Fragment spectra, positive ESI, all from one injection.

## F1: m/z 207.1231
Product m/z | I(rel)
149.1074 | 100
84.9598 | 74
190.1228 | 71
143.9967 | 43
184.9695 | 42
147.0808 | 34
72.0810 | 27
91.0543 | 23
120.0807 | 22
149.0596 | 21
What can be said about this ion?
Low-mass fragments fit 149.1074 C9H13N2+, 120.0807 C8H10N+, 72.0810 C4H10N+. No formula scored well. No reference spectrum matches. Retention 65 s.

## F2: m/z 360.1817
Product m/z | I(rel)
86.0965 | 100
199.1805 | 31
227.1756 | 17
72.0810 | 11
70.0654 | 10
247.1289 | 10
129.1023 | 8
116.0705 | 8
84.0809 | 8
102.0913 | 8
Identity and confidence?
Low-mass fragments fit 129.1023 C6H13N2O+, 116.0705 C5H10NO2+, 102.0913 C5H12NO+, 86.0965 C5H12N+, 84.0809 C5H10N+, 72.0810 C4H10N+, 70.0654 C4H8N+. No formula scored well. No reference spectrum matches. Retention 65 s.

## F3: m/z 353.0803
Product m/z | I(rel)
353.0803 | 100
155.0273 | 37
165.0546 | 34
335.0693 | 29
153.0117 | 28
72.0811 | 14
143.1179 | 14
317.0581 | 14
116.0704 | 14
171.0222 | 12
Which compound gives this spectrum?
Mass differences fit H2O to 335.0693. Ranked ion formulas (unconfirmed): C15H17N2O6S+ (100% of fragment height). If right, neutral C15H16N2O6S, [M+H]+. Assuming C15H17N2O6S+: main product ions: 335.0693 C15H15N2O5S+, 317.0581 C15H13N2O4S+, 165.0546 C9H9O3+, 155.0273 C6H7N2OS+, 153.0117 C6H5N2OS+, 116.0704 C5H10NO2+, 72.0811 C4H10N+. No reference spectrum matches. Retention 66 s.

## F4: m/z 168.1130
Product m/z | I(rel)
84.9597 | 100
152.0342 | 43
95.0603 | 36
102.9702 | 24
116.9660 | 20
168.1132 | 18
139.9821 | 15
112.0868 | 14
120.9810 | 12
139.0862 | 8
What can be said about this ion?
C8H14N3O+; most likely C8H13N3O as [M+H]+. No structure assigned. Some main peaks are unassigned, so the spectrum may be mixed. Retention 68 s.

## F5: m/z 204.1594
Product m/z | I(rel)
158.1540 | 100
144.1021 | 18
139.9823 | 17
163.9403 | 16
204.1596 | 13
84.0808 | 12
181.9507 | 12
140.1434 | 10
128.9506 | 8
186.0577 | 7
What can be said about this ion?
Composition C10H22NO3+; not identified further. A better scan would help confirm this. Retention 69 s.
Peak assignments: 84.0808: C5H10N+ loss of C5H12O3 | 140.1434: C9H18N+ loss of CH2O2 + H2O | 144.1021: C7H14NO2+ loss of C3H8O | 158.1540: C9H20NO+ loss of CH2O2 | 204.1596: C10H22NO3+ precursor

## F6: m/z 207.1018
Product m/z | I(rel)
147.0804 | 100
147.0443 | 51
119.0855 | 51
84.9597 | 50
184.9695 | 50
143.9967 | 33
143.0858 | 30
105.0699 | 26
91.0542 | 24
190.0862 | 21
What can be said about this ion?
Mass differences fit C2H4O2 to 147.0804, CH2O2 + H2O to 143.0858. Low-mass fragments fit 143.0858 C11H11+, 119.0855 C9H11+, 105.0699 C8H9+, 91.0542 C7H7+. No formula scored well. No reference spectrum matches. Retention 70 s.

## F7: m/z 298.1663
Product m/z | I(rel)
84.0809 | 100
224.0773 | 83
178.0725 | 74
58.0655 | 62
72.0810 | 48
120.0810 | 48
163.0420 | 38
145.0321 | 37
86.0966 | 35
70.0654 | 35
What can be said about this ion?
Low-mass fragments fit 120.0810 C8H10N+, 86.0966 C5H12N+, 84.0809 C5H10N+, 72.0810 C4H10N+, 70.0654 C4H8N+, 58.0655 C3H8N+. No formula scored well. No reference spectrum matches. Retention 72 s.

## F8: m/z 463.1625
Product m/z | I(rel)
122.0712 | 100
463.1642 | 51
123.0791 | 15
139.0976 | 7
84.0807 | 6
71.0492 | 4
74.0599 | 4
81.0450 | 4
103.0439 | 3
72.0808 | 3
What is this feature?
Low-mass fragments fit 139.0976 C6H11N4+, 122.0712 C6H8N3+, 84.0807 C5H10N+. No formula scored well. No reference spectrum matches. Retention 74 s.

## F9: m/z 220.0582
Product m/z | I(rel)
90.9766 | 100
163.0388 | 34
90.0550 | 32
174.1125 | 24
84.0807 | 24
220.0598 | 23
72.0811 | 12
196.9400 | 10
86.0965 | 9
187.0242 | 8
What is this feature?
Composition C9H11NNaO4+; not identified further. Another ion of the same compound would help confirm this. Retention 76 s.

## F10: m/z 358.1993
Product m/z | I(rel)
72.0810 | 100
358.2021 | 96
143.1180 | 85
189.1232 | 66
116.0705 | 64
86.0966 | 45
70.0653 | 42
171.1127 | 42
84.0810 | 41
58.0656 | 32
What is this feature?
Low-mass fragments fit 143.1180 C7H15N2O+, 116.0705 C5H10NO2+, 86.0966 C5H12N+, 84.0810 C5H10N+, 72.0810 C4H10N+, 70.0653 C4H8N+, 58.0656 C3H8N+. No formula scored well. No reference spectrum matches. Retention 78 s.

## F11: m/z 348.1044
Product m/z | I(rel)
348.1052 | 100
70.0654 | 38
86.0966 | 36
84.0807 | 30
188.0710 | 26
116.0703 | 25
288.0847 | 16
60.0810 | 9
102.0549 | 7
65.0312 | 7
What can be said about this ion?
Mass differences fit C2H4O2 to 288.0847. Low-mass fragments fit 116.0703 C5H10NO2+, 102.0549 C4H8NO2+, 86.0966 C5H12N+, 84.0807 C5H10N+, 70.0654 C4H8N+, 60.0810 C3H10N+. Ranked ion formulas (unconfirmed): C15H19NNaO7+ (84% of fragment height); C13H22N3O4S2+ (89% of fragment height). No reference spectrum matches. Retention 79 s.

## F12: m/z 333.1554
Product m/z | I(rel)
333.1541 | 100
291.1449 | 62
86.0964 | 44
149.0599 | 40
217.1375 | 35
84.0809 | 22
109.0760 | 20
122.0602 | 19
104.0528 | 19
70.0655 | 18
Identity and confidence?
Best ion formula, uncertain: C16H21N4O4+. Another ion of the same compound would help confirm this. Retention 82 s.
Peak assignments: 70.0655: C4H8N+ | 84.0809: C5H10N+ | 86.0964: C5H12N+ | 109.0760: C6H9N2+ | 122.0602: C7H8NO+ | 149.0599: C9H9O2+ loss of C7H12N4O2 | 291.1449: C14H19N4O3+ loss of C2H2O | 333.1541: C16H21N4O4+ precursor

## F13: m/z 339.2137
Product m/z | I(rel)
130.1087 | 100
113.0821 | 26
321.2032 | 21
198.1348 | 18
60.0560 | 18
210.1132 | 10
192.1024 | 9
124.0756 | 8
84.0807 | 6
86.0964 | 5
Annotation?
Mass differences fit H2O to 321.2032. Ranked ion formulas (unconfirmed): C15H27N6O3+ (100% of fragment height). If right, neutral C15H26N6O3, [M+H]+. Assuming C15H27N6O3+: peaks explained: 321.2032 C15H25N6O2+, 210.1132 C11H16NO3+, 198.1348 C8H16N5O+, 192.1024 C11H14NO2+, 124.0756 C7H10NO+, 113.0821 C4H9N4+, 86.0964 C5H12N+, 84.0807 C5H10N+. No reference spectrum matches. Retention 84 s.

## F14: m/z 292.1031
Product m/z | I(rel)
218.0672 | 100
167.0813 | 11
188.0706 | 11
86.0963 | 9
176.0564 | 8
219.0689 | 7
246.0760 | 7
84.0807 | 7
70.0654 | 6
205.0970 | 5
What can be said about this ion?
Best ion formula, uncertain: C12H14N5O4+. Retention 84 s.
Peak assignments: 70.0654: C4H8N+ | 84.0807: C5H10N+ | 167.0813: C8H11N2O2+ loss of C4H3N3O2 | 176.0564: C7H6N5O+ loss of C5H8O3 | 205.0970: C11H13N2O2+ loss of CHN3O2 | 218.0672: C9H8N5O2+ loss of C3H6O2

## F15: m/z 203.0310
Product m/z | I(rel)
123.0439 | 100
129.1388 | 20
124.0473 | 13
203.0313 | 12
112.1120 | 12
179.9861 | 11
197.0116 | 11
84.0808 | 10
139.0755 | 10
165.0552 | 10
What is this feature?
Low-mass fragments fit 123.0439 C7H7O2+. No formula scored well. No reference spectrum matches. Retention 86 s.

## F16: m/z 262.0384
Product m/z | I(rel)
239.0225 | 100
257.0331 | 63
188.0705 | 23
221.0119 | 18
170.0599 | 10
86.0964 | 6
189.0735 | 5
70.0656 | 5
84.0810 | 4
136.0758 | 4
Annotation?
Likely metal adduct ion. Retention 88 s.

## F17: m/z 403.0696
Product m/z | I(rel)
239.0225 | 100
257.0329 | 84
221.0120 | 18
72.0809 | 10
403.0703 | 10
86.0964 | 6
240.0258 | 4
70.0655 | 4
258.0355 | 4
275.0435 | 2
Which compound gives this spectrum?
Low-mass fragments fit 86.0964 C5H12N+, 72.0809 C4H10N+. Ranked ion formulas (unconfirmed): C17H15N4O6S+ (94% of fragment height). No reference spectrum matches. Retention 88 s.

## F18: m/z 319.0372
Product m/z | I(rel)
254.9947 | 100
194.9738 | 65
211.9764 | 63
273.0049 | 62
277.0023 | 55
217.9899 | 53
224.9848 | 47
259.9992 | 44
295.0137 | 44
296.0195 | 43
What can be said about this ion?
Probably not a sample metabolite as such: iron adduct ion, FeC13H15N2O4+. Retention 88 s.

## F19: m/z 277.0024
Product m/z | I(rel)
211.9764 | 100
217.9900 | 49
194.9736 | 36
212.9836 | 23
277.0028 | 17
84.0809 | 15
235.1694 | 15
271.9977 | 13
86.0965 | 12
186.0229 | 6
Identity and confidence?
Likely inorganic or metal-containing ion. Retention 89 s.

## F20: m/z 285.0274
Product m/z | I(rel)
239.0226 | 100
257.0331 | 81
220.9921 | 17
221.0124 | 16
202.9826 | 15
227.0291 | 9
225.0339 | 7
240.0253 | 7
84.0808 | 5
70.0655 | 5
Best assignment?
Mass differences fit CO to 257.0331, CH2O2 to 239.0226, CH2O2 + H2O to 221.0124. Ranked ion formulas (unconfirmed): C8H11ClFN2O6+ (56% of fragment height). If right, neutral C8H10ClFN2O6, [M+H]+. Assuming C8H11ClFN2O6+: main product ions: 257.0331 C7H11ClFN2O5+, 239.0226 C7H9ClFN2O4+, 221.0124 C7H7ClFN2O3+, 84.0808 C5H10N+, 70.0655 C4H8N+. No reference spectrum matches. Retention 89 s.

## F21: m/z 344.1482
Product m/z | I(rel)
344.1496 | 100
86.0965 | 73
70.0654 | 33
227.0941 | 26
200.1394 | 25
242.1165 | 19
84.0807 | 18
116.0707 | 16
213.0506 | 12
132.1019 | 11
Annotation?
Low-mass fragments fit 132.1019 C6H14NO2+, 116.0707 C5H10NO2+, 86.0965 C5H12N+, 84.0807 C5H10N+, 70.0654 C4H8N+. No formula scored well. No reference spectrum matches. Retention 94 s.

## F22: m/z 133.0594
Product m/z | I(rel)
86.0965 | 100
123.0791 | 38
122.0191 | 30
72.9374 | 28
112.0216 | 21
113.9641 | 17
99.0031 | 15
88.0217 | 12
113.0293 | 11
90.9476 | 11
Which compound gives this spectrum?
No formula scored well. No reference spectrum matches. Retention 97 s.

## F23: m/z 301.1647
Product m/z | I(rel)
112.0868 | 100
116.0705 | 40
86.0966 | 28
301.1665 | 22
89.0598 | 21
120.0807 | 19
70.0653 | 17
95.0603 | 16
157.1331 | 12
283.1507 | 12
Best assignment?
Low-mass fragments fit 120.0807 C8H10N+, 116.0705 C5H10NO2+, 112.0868 C5H10N3+, 95.0603 C5H7N2+, 89.0598 C4H9O2+, 86.0966 C5H12N+, 70.0653 C4H8N+. No formula scored well. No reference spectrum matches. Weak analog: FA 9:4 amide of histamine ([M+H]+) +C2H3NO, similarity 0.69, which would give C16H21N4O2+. Retention 98 s.

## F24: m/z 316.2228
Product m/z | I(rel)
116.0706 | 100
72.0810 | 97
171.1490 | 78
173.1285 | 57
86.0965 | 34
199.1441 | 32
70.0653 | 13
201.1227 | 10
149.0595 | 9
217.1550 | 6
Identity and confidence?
Tentatively CC(C)C(N)C(=O)NC(C(=O)NC(C(=O)O)C(C)C)C(C)C or a related isomer (C15H29N3O4, [M+H]+). Class: Polypeptides. Retention 98 s.
Possible structures for C15H29N3O4 [M+H]+ (probability): CC(C)C(N)C(=O)NC(C(=O)NC(C(=O)O)C(C)C)C(C)C: 69% | other: 31%
Peak assignments: 70.0653: C4H8N+ | 72.0810: C4H10N+ | 86.0965: C5H12N+ | 116.0706: C5H10NO2+ | 149.0595: C9H9O2+ loss of C6H21N3O2 | 171.1490: C9H19N2O+ loss of C6H11NO3 | 173.1285: C8H17N2O2+ loss of C7H13NO2 | 199.1441: C10H19N2O2+ loss of C5H11NO2 | 201.1227: C9H17N2O3+ loss of C6H13NO | 217.1550: C10H21N2O3+ loss of C5H9NO

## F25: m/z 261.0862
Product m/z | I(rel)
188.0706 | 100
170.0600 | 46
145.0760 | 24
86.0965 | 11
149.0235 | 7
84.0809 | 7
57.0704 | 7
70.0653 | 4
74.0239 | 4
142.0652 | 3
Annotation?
Likely O=C(O)C1Cc2c([nH]c3ccccc23)C(C(=O)O)N1 (C13H12N2O4, [M+H]+). Retention 99 s.
Possible structures for C13H12N2O4 [M+H]+ (probability): O=C(O)C1Cc2c([nH]c3ccccc23)C(C(=O)O)N1: 72% | other: 28%
Peak assignments: 145.0760: C9H9N2+ loss of C4H4O4 | 149.0235: C8H5O3+ loss of C5H8N2O | 170.0600: C11H8NO+ loss of C2H5NO3 | 188.0706: C11H10NO2+ loss of C2H3NO2

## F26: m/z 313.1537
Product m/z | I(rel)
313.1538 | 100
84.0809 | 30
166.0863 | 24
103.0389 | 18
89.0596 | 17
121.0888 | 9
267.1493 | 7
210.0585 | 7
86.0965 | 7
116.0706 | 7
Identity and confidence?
C18H21N2O3+; most likely C18H20N2O3 as [M+H]+. No structure assigned. A better scan would help confirm this. Retention 100 s.
Possible structures for C18H20N2O3 [M+H]+ (probability): Phe-Phe, NC(Cc1ccccc1)C(=O)NC(Cc1ccccc1)C(=O)O: 19% | other: 81%
Peak assignments: 84.0809: C5H10N+ | 86.0965: C5H12N+ | 103.0389: C4H7O3+ | 116.0706: C5H10NO2+ loss of C13H11NO | 121.0888: C8H11N+• | 166.0863: C9H12NO2+ loss of C9H9NO | 267.1493: C17H19N2O+ loss of CH2O2 | 313.1538: C18H21N2O3+ precursor

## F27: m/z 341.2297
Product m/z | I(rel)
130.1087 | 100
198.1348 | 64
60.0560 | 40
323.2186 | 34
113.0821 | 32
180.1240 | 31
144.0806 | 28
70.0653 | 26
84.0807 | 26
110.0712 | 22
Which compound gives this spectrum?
Best ion formula, uncertain: C15H29N6O3+. Retention 102 s.
Peak assignments: 70.0653: C4H8N+ | 84.0807: C5H10N+ | 110.0712: C5H8N3+ | 113.0821: C4H9N4+ | 144.0806: C10H10N+ loss of C5H19N5O3 | 180.1240: C8H14N5+ loss of C7H15NO3 | 198.1348: C8H16N5O+ loss of C7H13NO2 | 323.2186: C15H27N6O2+ loss of H2O

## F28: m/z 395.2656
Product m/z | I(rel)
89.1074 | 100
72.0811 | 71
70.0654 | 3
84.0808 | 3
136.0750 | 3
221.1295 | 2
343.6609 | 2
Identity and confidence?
Low-mass fragments fit 89.1074 C4H13N2+, 72.0811 C4H10N+. Ranked ion formulas (unconfirmed): C20H35N4O4+ (74% of fragment height). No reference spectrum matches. Retention 103 s.

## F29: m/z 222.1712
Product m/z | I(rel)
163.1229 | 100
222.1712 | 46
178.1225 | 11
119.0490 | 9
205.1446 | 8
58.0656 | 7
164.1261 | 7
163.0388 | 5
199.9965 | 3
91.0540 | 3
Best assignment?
C11H20N5+; most likely C11H19N5 as [M+H]+. No structure assigned. Retention 104 s.
Peak assignments: 58.0656: C3H8N+ loss of C8H12N4 | 163.1229: C10H15N2+ loss of CH5N3 | 205.1446: C11H17N4+ loss of NH3 | 222.1712: C11H20N5+ precursor

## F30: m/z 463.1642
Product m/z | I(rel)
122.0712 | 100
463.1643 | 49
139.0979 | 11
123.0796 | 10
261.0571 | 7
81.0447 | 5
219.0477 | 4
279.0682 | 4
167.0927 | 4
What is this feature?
Low-mass fragments fit 139.0979 C6H11N4+, 122.0712 C6H8N3+, 81.0447 C4H5N2+. Ranked ion formulas (unconfirmed): C21H27N4O6S+ (100% of fragment height). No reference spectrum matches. Retention 106 s.

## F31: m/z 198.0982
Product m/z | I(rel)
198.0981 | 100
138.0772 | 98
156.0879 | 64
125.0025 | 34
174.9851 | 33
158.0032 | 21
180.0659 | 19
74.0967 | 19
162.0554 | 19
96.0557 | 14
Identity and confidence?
Best ion formula, uncertain: C7H12N5O2+. Retention 111 s.
Possible structures for C7H11N5O2 [M+H]+ (probability): 2-(4,6-diamino-1,3,5-triazin-2-yl)ethyl acetate, CC(=O)OCCc1nc(N)nc(N)n1: 13% | other: 87%
Peak assignments: 74.0967: C4H12N+ loss of C3N4O2 | 96.0557: C4H6N3+ loss of C3H6N2O2 | 138.0772: C5H8N5+ loss of C2H4O2 | 156.0879: C5H10N5O+ loss of C2H2O | 198.0981: C7H12N5O2+ precursor

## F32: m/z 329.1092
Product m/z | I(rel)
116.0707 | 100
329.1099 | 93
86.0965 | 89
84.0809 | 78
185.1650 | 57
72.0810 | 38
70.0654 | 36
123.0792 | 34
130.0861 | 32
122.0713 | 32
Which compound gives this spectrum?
Low-mass fragments fit 130.0861 C6H12NO2+, 122.0713 C6H8N3+, 116.0707 C5H10NO2+, 86.0965 C5H12N+, 84.0809 C5H10N+, 72.0810 C4H10N+, 70.0654 C4H8N+. Ranked ion formulas (unconfirmed): C12H17N4O7+ (76% of fragment height). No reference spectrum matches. Retention 112 s.

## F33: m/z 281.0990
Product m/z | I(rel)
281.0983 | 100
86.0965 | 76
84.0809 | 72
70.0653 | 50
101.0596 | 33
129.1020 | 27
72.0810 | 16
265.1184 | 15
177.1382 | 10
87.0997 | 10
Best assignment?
Best ion formula, uncertain: C10H13N6O4+. The call may need more than this one scan. Retention 115 s.
Possible structures for C10H12N6O4 [M+H]+ (probability): 3-hydroxy-2-(7H-purin-6-ylcarbamoylamino)butanoic acid, CC(O)C(NC(=O)Nc1ncnc2nc[nH]c12)C(=O)O: 46% | other: 54%
Peak assignments: 70.0653: C4H8N+ | 72.0810: C4H10N+ | 84.0809: C5H10N+ loss of C5H3N5O4 | 101.0596: C5H9O2+ loss of C5H4N6O2 | 281.0983: C10H13N6O4+ precursor

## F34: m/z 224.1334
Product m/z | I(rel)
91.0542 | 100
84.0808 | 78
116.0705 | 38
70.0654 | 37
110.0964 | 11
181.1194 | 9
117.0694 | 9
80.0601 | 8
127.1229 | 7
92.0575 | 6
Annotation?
No formula scored well. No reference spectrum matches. Retention 116 s.

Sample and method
Sample origin: Homo sapiens
Acquired on: Q Exactive
Sample metadata: method: C18 RP UHPLC positive, Q Exactive; treatment: stored dry (no buffer); material: stool
Data set: Neurogerm Core buffer-stored samples.
